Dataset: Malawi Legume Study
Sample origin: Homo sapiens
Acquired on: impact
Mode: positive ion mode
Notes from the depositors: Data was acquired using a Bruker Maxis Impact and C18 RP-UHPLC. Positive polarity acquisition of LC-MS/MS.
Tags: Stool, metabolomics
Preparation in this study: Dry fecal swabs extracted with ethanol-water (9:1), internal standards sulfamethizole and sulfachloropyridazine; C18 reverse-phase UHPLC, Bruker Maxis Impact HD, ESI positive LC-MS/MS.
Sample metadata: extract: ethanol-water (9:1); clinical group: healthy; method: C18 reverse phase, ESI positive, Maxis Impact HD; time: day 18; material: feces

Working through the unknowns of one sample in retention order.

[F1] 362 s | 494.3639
(184.074, 999) "C5H15NO4P+"
(494.357, 226) "precursor"
(104.108, 196) "C5H14NO+"
(478.332, 107) "C24H49NO6P+ loss of CH4"
(86.098, 75)
(313.275, 58) "C19H37O3+"
(124.997, 49)
(331.291, 44)
(239.235, 44) "C16H31O+"
(322.359, 43)
Assignment: Best ion formula, uncertain: C25H53NO6P+. This scan alone may not settle the call. Estimated probability 0.66.

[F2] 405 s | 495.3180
(340.356, 999) "C22H46NO+"
(140.070, 786) "C7H10NO2+"
(184.071, 718)
(104.105, 674) "C5H14NO+"
(341.367, 539)
(354.296, 528)
(492.329, 516)
(353.299, 494)
(85.105, 483)
(451.305, 471)
Assignment: Best ion formula, uncertain: C23H48N2O7P+. Another ion of the same compound would help confirm this. Estimated probability 0.51.

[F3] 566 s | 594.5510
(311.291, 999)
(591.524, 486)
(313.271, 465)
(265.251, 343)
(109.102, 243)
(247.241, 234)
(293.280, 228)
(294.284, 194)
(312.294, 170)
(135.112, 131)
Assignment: Small ions: 109.102 C8H13+. Formula: undetermined. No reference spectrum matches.

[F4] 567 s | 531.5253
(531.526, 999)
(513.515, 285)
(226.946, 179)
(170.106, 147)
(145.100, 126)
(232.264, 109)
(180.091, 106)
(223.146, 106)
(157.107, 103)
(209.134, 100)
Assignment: Losses from the precursor: H2O to 513.515. Formula: undetermined. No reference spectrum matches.
